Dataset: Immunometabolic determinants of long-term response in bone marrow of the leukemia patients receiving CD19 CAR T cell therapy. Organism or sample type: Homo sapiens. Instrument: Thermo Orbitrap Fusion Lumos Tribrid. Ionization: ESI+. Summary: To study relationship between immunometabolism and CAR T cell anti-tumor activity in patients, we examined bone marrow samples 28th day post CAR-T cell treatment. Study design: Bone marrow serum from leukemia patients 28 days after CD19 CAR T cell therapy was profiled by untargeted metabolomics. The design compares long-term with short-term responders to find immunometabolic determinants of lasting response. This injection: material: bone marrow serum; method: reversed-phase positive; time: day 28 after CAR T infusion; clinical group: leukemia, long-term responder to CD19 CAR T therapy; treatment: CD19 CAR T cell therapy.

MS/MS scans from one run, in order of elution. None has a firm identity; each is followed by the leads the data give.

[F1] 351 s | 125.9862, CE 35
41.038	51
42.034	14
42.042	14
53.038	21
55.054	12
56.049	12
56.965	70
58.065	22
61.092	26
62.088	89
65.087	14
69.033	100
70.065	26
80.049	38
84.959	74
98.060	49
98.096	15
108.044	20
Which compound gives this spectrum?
Formula: undetermined. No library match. The spectrum may be mixed.

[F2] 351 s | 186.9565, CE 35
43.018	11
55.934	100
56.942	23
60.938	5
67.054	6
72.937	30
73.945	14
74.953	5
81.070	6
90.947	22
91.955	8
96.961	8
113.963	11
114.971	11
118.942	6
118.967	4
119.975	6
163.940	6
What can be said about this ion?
Likely inorganic or metal-containing ion.

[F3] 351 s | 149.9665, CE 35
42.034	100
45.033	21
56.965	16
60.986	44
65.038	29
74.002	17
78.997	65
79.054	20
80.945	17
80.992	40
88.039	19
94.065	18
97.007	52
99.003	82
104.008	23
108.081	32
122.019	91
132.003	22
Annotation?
Formula: undetermined. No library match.

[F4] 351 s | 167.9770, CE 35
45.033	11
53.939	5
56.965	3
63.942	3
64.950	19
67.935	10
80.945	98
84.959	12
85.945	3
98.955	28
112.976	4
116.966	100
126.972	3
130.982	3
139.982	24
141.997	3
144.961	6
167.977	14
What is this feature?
Likely inorganic or metal-containing ion.

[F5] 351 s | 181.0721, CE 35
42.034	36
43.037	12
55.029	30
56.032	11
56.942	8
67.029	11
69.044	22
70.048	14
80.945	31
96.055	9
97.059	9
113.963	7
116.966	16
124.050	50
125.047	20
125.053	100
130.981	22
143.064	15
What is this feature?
Composition C7H9N4O2+; not identified further. This scan alone may not settle the call. Much of the strong signal is not assigned to this ion.

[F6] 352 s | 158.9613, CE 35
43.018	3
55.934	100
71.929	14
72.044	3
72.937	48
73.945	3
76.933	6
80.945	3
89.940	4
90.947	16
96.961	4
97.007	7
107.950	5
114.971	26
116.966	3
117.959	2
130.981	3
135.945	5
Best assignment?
Likely inorganic or metal-containing ion.

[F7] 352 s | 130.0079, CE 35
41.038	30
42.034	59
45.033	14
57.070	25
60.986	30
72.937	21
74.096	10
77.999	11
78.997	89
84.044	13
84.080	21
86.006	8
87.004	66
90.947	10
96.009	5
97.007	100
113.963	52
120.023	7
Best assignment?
Small ions: 42.034 C2H4N+. Formula: undetermined. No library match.

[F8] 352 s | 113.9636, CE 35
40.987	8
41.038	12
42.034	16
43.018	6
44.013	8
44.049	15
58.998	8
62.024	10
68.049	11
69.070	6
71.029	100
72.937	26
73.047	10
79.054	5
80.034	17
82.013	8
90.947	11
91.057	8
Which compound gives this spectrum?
Formula: undetermined. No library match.

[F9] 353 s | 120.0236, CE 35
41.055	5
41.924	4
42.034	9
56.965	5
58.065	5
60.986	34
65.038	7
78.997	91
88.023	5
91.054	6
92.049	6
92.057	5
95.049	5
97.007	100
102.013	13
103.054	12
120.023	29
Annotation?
Mass differences fit H2O to 102.013. Small ions: 42.034 C2H4N+. Formula: undetermined. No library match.

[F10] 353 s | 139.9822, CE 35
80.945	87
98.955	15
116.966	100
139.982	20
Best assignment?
Likely inorganic or metal-containing ion.

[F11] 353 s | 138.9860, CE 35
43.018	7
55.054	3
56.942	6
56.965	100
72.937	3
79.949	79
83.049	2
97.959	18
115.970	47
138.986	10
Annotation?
Likely inorganic or metal-containing ion.

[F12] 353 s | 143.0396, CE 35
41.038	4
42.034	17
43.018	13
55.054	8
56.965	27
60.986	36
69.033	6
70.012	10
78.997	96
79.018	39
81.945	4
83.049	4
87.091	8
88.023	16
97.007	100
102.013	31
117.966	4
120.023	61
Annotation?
Small ions: 69.033 C4H5O+, 42.034 C2H4N+. Formula: undetermined. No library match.

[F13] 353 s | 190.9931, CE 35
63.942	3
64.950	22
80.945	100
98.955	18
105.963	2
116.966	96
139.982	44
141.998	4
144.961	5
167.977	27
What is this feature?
Likely inorganic or metal-containing ion.

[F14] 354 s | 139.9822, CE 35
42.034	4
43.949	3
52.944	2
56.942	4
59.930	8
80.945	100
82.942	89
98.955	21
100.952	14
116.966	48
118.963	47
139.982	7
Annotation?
Likely inorganic or metal-containing ion.

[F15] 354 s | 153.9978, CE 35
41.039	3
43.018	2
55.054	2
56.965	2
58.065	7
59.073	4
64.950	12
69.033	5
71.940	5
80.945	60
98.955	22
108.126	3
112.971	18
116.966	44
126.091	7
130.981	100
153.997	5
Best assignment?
Likely inorganic or metal-containing ion.

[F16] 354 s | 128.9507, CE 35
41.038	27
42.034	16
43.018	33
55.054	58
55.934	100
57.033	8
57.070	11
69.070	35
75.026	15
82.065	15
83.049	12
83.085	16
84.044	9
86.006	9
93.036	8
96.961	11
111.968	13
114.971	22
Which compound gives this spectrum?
Tentative composition C2H3Cl2O2+. The call may need more than this one scan. Much of the strong signal is not assigned to this ion.

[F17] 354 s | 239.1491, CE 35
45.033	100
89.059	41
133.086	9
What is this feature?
Likely pentaethylene glycol, OCCOCCOCCOCCOCCO or a close isomer (C10H22O6, [M+H]+).
Structure candidates for C10H22O6 [M+H]+, most likely first: 33% pentaethylene glycol, OCCOCCOCCOCCOCCO; 67% other
Peaks: m/z 133.086 C6H13O3+ loss of C4H10O3; m/z 89.059 C4H9O2+ loss of C6H14O4; m/z 45.033 C2H5O+ loss of C8H18O5

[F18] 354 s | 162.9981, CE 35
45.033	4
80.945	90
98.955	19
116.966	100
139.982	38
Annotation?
Likely inorganic or metal-containing ion.

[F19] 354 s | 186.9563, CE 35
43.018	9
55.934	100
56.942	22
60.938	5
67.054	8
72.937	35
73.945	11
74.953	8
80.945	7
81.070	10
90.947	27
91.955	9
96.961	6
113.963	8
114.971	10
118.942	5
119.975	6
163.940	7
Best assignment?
Likely inorganic or metal-containing ion.

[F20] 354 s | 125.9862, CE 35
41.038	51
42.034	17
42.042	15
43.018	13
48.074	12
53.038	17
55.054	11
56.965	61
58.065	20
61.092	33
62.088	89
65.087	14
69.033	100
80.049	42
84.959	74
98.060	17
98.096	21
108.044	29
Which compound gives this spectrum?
Formula: undetermined. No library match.

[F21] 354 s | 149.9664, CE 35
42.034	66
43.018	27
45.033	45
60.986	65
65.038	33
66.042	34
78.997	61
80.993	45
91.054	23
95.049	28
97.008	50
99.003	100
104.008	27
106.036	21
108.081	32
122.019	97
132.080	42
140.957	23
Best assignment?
Formula: undetermined. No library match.

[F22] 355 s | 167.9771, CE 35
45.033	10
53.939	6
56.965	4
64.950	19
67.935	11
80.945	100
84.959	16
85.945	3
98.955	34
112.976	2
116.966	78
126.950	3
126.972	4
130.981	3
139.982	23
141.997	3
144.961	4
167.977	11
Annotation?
Likely inorganic or metal-containing ion.

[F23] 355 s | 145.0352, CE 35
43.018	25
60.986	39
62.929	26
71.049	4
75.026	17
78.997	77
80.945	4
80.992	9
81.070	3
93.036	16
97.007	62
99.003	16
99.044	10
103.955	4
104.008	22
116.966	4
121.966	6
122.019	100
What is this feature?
Small ions: 99.044 C5H7O2+, 43.018 C2H3O+. Formula: undetermined. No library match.

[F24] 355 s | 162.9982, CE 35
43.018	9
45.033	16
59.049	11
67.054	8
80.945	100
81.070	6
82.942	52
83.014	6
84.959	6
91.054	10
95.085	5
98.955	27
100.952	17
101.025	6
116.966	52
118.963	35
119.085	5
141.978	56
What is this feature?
Likely inorganic or metal-containing ion.

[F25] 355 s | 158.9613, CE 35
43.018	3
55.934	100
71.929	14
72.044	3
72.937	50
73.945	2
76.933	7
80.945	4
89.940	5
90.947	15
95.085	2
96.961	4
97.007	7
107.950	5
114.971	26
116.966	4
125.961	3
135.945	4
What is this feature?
Likely inorganic or metal-containing ion.
